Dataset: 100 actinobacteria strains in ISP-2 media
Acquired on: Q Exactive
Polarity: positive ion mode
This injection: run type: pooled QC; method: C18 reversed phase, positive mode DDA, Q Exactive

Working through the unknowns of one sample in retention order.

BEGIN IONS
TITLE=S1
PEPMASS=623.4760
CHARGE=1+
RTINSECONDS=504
109.101 5 C8H13+
113.060 7 C6H9O2+
123.042 5
123.081 5 C8H11O+
124.954 3
132.102 47 C6H14NO2+
137.058 3
155.118 4
157.134 43 C8H17N2O+
158.137 3
181.084 4
185.129 28 C9H17N2O2+
203.139 100 C9H19N2O3+
204.143 5
211.940 3
233.153 3
284.016 3
309.260 3
357.250 3
357.651 2
375.338 5 C24H43N2O+
393.348 41 C24H45N2O2+
394.350 7
411.360 3
421.343 67 C25H45N2O3+
422.347 9
438.368 5 C25H48N3O3+ (C9H15NO3 lost)
439.354 10 C25H47N2O4+ (C9H16N2O2 lost)
492.378 5
503.089 3
505.420 3
619.920 3
END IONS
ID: Ion formula probably C34H63N4O6+. Confidence 0.59.

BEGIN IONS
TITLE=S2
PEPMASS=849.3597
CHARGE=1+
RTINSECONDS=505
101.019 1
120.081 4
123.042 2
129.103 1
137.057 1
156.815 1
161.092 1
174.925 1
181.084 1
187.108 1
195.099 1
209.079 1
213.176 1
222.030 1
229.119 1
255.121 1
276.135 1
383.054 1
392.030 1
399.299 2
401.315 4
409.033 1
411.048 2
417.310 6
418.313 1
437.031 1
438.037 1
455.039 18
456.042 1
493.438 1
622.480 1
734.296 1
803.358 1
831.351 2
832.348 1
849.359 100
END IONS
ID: Precursor loses H2O to 831.351. By mass alone: 161.092 C6H13N2O3+, 120.081 C8H10N+. Possible markers: 120.081 (phenylalanine immonium).

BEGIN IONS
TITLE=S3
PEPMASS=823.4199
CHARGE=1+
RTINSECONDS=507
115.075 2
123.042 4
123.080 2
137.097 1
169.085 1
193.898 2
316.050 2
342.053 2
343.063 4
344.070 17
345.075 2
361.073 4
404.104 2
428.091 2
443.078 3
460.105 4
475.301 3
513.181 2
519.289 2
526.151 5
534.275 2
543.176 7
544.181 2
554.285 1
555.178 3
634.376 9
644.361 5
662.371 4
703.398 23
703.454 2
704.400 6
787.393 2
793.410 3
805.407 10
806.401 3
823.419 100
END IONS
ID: Precursor loses CH2O to 793.410. By mass alone: 137.097 C9H13O+, 123.080 C8H11O+, 115.075 C6H11O2+.

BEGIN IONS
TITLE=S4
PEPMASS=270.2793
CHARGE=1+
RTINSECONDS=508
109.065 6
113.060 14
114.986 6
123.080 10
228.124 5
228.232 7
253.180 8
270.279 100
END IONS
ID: Composition C17H36NO+; not identified further. This scan alone may not settle the call.

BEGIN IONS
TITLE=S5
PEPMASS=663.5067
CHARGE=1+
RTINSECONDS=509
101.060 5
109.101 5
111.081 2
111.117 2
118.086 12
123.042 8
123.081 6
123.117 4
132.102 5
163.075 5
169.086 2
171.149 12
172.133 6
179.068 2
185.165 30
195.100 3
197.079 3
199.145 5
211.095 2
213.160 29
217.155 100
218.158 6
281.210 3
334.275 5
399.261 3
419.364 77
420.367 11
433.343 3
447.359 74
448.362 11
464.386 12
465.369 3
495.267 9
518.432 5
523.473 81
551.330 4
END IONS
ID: By mass alone: 172.133 C9H18NO2+, 171.149 C9H19N2O+, 123.081 C8H11O+, 118.086 C5H12NO2+, 109.101 C8H13+. Tentative formulas, best first: C37H67N4O6+ (90% of fragment height).

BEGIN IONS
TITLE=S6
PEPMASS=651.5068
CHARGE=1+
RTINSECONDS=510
101.060 2
109.101 1
113.060 3
118.086 6 C5H12NO2+
121.101 2
123.042 3
123.081 6 C8H11O+
132.102 8 C6H14NO2+
137.058 2
181.084 2
185.165 26 C10H21N2O+
186.149 12 C10H20NO2+
199.181 18 C11H23N2O+
213.160 13 C11H21N2O2+
227.176 18 C12H23N2O2+
231.171 100 C11H23N2O3+
232.174 4
253.228 4 C15H29N2O+
299.233 3
308.259 4 C19H34NO2+
309.279 3
375.337 5 C24H43N2O+
393.348 54 C24H45N2O2+
394.351 6
413.276 3
421.343 87 C25H45N2O3+
422.346 12
425.337 2
438.370 7 C25H48N3O3+
439.352 8 C25H47N2O4+
492.417 4
506.433 2
509.457 4
510.461 3
639.159 1
640.747 1
END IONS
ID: Ion formula probably C36H67N4O6+. Confidence 0.64.

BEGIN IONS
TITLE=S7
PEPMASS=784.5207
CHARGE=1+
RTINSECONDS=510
107.086 31 C8H11+
109.101 12 C8H13+
123.042 16
123.081 16 C8H11O+
125.096 100 C8H13O+
137.096 24 C9H13O+
149.096 36 C10H13O+
181.123 12 C11H17O2+
185.118 16 C10H17O3+
207.138 15 C13H19O2+
223.133 14 C13H19O3+
247.170 34 C16H23O2+
263.164 20 C16H23O3+
293.211 17 C18H29O3+
307.191 16 C18H27O4+
313.217 12 C21H29O2+
319.227 13 C20H31O3+
321.206 16 C19H29O4+
331.227 33 C21H31O3+
389.269 13 C24H37O4+
391.248 14 C23H35O5+
443.314 12
449.290 24 C26H41O6+
479.317 17
497.327 31
503.339 21 C30H47O6+
515.337 34
603.407 15
621.417 27 C39H57O6+ (C3H17NO6 lost)
622.419 14 C31H60NO11+ (C11H14O lost)
639.426 62 C39H59O7+ (C3H15NO5 lost)
640.430 14
657.436 31 C39H61O8+ (C3H13NO4 lost)
699.449 41 C41H63O9+ (CH11NO3 lost)
700.449 14
717.456 26 C41H65O10+ (CH9NO2 lost)
END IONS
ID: Tentatively COC1CC(CC2CCC(C)C(C(C)C(=O)O)O2)OC2(OC(C)(C3CCC(C)(C4OC(C5OC(O)(COC(C)=O)C(C)CC5C)CC4C)O3)CC2C)C1C or a related isomer (C42H70O12, [M+NH4]+). Confidence 0.51.
Possible structures for C42H70O12 [M+NH4]+ (probability): COC1CC(CC2CCC(C)C(C(C)C(=O)O)O2)OC2(OC(C)(C3CCC(C)(C4OC(C5OC(O)(COC(C)=O)C(C)CC5C)CC4C)O3)CC2C)C1C 0.20 | other 0.80

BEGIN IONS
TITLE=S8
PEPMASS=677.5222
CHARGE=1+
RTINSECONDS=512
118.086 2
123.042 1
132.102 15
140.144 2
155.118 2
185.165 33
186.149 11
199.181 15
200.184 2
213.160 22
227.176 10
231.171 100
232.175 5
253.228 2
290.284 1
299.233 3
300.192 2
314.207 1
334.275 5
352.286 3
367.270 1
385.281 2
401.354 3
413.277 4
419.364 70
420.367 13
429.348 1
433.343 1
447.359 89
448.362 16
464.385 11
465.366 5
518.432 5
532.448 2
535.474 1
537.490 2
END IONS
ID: By mass alone: 132.102 C6H14NO2+. Tentative formulas, best first: C38H69N4O6+ (97% of fragment height).

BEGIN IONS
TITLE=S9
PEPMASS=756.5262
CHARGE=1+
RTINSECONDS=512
107.086 25 C8H11+
123.081 13 C8H11O+
125.096 48 C8H13O+
149.096 19 C10H13O+
153.091 19 C9H13O2+
167.107 29 C10H15O2+
185.117 100 C10H17O3+
207.139 15 C13H19O2+
229.144 11 C12H21O4+
237.149 13 C14H21O3+
247.169 9 C16H23O2+
265.180 50 C16H25O3+
293.211 11 C18H29O3+
331.227 19 C21H31O3+
335.222 9 C20H31O4+
349.237 13 C21H33O4+
389.269 14 C24H37O4+
407.279 12 C24H39O5+
419.279 8 C25H39O5+
429.300 11
435.311 22 C26H43O5+
443.317 14
447.310 12 C27H43O5+
448.362 10
449.375 13
461.327 40 C28H45O5+
462.330 8
463.306 9 C27H43O6+
529.354 12
635.431 13
653.442 39 C40H61O7+ (CH13NO4 lost)
654.444 11
657.436 8 C39H61O8+ (C2H13NO3 lost)
671.453 80 C40H63O8+ (CH11NO3 lost)
672.457 17
689.464 18 C40H65O9+ (CH9NO2 lost)
END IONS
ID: Tentatively COCC1(O)OC(C2CC(C)C(C3(C)CCC(C4(C)CC(C)C5(OC(CC6CCC(C)C(C(C)C(=O)O)O6)CC(OC)C5C)O4)O3)O2)C(C)CC1C or a related isomer (C41H70O11, [M+NH4]+). Confidence 0.51.
Possible structures for C41H70O11 [M+NH4]+ (probability): COC(=O)C(C)C1OC(CC2CC(OC)C(C)C3(O2)OC(C)(C2CCC(C)(C4OC(C5OC(O)(CO)C(C)CC5C)CC4C)O2)CC3C)CCC1C (in silico) 0.06 | COC1CC(CC2CCC(C)C(C(C)C(=O)O)O2)OC2(OC(C)(C3CCC(C)(C4OC(C5OC(CO)(OC)C(C)CC5C)CC4C)O3)CC2C)C1C 0.05 | COCC1(O)OC(C2CC(C)C(C3(C)CCC(C4(C)CC(C)C5(OC(CC6CCC(C)C(C(C)C(=O)O)O6)CC(OC)C5C)O4)O3)O2)C(C)CC1C 0.04 | other 0.85

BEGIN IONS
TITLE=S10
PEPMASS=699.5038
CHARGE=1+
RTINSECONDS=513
123.042 1 C5H8NaO2+
123.081 1 C8H11O+
441.347 1
487.353 2 C29H47N2O4+
540.415 2 C31H55N3NaO3+ (C7H13NO3 lost)
554.429 1 C32H57N3NaO3+ (C6H11NO3 lost)
556.410 1 C31H55N3NaO4+ (C7H13NO2 lost)
570.425 1 C32H57N3NaO4+ (C6H11NO2 lost)
586.420 12 C32H57N3NaO5+ (C6H11NO lost)
587.424 2
600.435 6 C33H59N3NaO5+ (C5H9NO lost)
601.439 1
669.493 7 C37H66N4NaO5+ (CH2O lost)
670.498 1
699.504 100 precursor
END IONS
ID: Ion formula probably C38H68N4NaO6+. Confidence 0.51.

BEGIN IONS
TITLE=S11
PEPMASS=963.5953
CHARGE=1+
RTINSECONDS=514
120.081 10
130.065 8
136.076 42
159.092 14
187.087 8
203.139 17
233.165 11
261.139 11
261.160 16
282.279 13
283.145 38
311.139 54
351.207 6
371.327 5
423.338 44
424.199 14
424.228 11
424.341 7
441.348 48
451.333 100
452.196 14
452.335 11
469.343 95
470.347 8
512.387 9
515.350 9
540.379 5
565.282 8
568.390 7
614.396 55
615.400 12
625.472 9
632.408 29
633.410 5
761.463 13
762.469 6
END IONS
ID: By mass alone: 159.092 C10H11N2+, 136.076 C8H10NO+, 130.065 C9H8N+, 120.081 C8H10N+. Possible markers: 136.076 (tyrosine immonium).

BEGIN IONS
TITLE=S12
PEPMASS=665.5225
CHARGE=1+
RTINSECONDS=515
101.060 2
109.101 3
113.060 2
115.076 1
123.080 2
123.117 2
132.102 16 C6H14NO2+
151.148 1
154.159 2
155.118 3
156.102 1
199.181 47 C11H23N2O+
200.165 13 C11H22NO2+
200.184 4
203.139 1
227.176 23 C12H23N2O2+
228.180 1
245.186 100 C12H25N2O3+
246.190 5
264.269 2
267.244 2
296.198 2
308.258 6 C19H34NO2+
313.248 4
314.208 3
375.337 4
393.348 53 C24H45N2O2+
394.352 9
421.343 80 C25H45N2O3+
422.346 10
427.292 2
438.370 8 C25H48N3O3+
439.353 8 C25H47N2O4+
523.472 9 C33H63O4+ (C4H6N4O2 lost)
524.477 10
569.107 2
END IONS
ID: Ion C37H69N4O6+, likely [M+H]+ of C37H68N4O6; structure open. Class: Peptidomimetics. Confidence 0.80.

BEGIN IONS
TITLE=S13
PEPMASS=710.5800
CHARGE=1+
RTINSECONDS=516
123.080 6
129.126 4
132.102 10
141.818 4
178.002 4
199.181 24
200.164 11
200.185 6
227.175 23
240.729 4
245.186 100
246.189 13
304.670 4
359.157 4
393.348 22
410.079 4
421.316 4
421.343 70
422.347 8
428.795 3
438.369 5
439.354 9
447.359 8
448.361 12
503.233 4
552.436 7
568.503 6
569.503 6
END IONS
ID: By mass alone: 132.102 C6H14NO2+, 123.080 C8H11O+.

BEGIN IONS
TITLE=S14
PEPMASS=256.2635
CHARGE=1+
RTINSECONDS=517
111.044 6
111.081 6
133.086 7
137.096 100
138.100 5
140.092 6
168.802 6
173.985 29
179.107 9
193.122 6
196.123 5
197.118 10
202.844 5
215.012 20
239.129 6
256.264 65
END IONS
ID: Unassigned.

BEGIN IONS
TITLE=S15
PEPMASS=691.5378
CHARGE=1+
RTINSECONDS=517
123.081 1
132.102 17 C6H14NO2+
154.159 3
155.118 2
167.107 1
173.129 1
185.118 1
199.181 47 C11H23N2O+
200.165 11 C11H22NO2+
200.184 3
227.176 27 C12H23N2O2+
228.179 2
245.186 100 C12H25N2O3+
246.190 7
267.243 2
313.249 2
314.208 2
334.274 3
352.286 2
401.354 2
409.282 1
419.364 58 C26H47N2O2+
420.367 9
427.293 2
429.348 2
447.359 64 C27H47N2O3+
448.362 14
464.386 7 C27H50N3O3+
465.367 5
466.373 1
532.448 3
560.444 2
578.453 1
END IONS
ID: Ion formula probably C39H71N4O6+. Confidence 0.54.

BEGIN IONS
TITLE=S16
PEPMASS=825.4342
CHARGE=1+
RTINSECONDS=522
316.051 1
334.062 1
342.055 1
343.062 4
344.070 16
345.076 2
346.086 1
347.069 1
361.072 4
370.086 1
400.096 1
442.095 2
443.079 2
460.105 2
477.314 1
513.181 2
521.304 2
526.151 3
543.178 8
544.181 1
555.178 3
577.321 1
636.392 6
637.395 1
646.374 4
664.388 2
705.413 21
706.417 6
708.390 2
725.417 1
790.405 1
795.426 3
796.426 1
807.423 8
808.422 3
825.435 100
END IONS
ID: Precursor loses H2O to 807.423, CH2O to 795.426.
